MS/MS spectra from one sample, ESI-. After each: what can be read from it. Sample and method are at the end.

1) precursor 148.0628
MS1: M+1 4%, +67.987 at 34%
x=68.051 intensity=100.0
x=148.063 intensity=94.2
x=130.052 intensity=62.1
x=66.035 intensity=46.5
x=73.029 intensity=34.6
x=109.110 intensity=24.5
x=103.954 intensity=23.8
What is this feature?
Neutral losses: H2O to 130.052. No formula scored well. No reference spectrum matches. Retention 12.3 min. Collision energy 53.

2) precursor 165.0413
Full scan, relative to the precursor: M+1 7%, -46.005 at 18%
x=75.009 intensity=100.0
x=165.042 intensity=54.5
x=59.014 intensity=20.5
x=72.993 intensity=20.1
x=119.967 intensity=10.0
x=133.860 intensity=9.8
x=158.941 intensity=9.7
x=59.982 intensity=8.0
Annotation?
Tentative composition C5H10NO3S-. The selected precursor is its M+1 isotope peak. Retention 12.2 min. Collision energy 53.

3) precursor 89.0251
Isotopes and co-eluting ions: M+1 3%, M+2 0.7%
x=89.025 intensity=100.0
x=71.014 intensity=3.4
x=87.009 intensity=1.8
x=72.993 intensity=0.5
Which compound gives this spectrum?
Neutral losses: H2O to 71.014. Likely formula C3H6O3 ([M-H]-, ion C3H5O3-). Retention 12.4 min. Collision energy 53.
Structure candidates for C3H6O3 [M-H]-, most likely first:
- Lactic acid, CC(O)C(=O)O: 17%
- 1,1-dihydroxypropan-2-one, CC(=O)C(O)O: 8%
- Dihydroxyacetone, O=C(CO)CO: 6%
- prop-2-ene-1,1,2-triol, C=C(O)C(O)O: 5%
- 3,3-dihydroxypropanal, O=CCC(O)O: 4%
- other: 60%

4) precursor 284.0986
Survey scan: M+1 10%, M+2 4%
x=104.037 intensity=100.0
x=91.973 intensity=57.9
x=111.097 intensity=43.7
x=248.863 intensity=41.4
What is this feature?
Neutral losses: C6H12O6 to 104.037. Tentative composition C9H18NO9-. This scan alone may not settle the call. Some main peaks are unassigned, so the spectrum may be mixed. Retention 12.2 min. Collision energy 53.

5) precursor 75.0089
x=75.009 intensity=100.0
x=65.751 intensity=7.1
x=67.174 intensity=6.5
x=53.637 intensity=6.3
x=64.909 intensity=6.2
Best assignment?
Composition C2H3O3-; not identified further. This scan alone may not settle the call. Retention 12.3 min. Collision energy 53.

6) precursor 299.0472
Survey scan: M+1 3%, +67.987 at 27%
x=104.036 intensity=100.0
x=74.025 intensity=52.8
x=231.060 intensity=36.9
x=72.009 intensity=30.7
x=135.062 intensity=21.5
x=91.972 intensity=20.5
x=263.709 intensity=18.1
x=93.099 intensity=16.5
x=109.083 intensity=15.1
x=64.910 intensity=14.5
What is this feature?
No formula scored well. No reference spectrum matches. Retention 12.2 min. Collision energy 53.

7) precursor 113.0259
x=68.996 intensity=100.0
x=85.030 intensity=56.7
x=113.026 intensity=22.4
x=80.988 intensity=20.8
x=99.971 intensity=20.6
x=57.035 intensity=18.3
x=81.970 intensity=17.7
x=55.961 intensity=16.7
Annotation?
No formula scored well. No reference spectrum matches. The spectrum may be mixed. Retention 12.3 min. Collision energy 53.

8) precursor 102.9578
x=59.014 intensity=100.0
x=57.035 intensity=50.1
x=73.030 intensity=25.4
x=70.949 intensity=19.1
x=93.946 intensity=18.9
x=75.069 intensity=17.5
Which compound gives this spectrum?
No formula scored well. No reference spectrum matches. The spectrum may be mixed. Retention 12.4 min. Collision energy 53.

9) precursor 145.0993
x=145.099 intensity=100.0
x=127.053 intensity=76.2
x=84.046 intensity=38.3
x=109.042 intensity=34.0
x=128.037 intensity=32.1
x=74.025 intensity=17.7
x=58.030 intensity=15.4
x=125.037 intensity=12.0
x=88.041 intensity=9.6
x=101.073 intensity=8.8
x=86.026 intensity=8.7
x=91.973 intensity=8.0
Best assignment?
No formula scored well. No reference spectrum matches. The spectrum may be mixed. Retention 12.2 min. Collision energy 53.

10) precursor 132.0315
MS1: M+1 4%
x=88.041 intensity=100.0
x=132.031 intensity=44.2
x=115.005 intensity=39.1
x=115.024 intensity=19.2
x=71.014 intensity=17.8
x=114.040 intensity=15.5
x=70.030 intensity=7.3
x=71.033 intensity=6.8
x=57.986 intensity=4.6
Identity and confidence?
Neutral losses: NH3 to 115.005. No formula scored well. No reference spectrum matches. Retention 12.3 min. Collision energy 53.

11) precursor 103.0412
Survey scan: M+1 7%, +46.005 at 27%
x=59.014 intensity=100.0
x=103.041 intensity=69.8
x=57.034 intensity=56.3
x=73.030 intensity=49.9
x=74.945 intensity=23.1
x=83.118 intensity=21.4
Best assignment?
No formula scored well. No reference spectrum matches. Retention 12.3 min. Collision energy 53.

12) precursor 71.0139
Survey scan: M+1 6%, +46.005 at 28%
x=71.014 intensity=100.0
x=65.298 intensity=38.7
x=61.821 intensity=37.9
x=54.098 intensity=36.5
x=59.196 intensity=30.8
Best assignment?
Tentative composition C3H3O2-. This ion alone may not settle the call. Some main peaks are unassigned, so the spectrum may be mixed. Retention 12.3 min. Collision energy 53.

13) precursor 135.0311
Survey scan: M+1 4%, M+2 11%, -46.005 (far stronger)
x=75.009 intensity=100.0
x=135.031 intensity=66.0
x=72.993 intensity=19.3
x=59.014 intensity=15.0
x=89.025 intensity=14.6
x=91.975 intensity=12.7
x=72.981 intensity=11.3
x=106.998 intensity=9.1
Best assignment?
Neutral losses: CH2O2 to 89.025. No formula scored well. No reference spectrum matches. Retention 12.5 min. Collision energy 53.

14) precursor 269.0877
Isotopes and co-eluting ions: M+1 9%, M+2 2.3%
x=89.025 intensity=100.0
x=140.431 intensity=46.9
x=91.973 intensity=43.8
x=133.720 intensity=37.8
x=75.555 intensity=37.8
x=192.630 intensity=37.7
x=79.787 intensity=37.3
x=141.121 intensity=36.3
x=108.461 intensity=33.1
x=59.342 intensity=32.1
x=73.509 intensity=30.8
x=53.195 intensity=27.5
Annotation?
Neutral losses: C6H12O6 to 89.025. Tentative composition C9H17O9-. This scan alone may not settle the call. Some main peaks are unassigned, so the spectrum may be mixed. Retention 12.3 min. Collision energy 53.

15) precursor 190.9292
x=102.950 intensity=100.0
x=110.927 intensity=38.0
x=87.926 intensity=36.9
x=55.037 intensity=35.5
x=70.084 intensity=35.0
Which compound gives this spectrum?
Reads as inorganic or metal-containing ion. Retention 12.3 min. Collision energy 53.

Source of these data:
Source: Rattus norvegicus
MS platform: Thermo Q Exactive Orbitrap
This injection: health: chronic social isolation (depression model); material: serum; time: 3 weeks treatment; treatment: fluoxetine; dose: 15 mg/kg/day; group: Chronic social isolation
Dataset: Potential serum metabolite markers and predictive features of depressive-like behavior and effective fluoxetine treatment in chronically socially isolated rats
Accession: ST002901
